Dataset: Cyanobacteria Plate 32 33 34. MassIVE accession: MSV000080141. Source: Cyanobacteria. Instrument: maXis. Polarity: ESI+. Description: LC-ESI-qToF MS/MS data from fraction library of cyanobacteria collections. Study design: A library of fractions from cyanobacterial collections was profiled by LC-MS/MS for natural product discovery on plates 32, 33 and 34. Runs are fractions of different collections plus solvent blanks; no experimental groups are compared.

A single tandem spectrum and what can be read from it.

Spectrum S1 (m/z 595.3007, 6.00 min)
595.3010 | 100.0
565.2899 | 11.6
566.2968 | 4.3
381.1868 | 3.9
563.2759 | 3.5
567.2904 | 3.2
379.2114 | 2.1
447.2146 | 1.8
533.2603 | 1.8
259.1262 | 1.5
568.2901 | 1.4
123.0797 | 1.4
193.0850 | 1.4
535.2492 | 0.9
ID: Mass differences fit HCN to 568.2901, CH2O to 565.2899, CH4O to 563.2759.
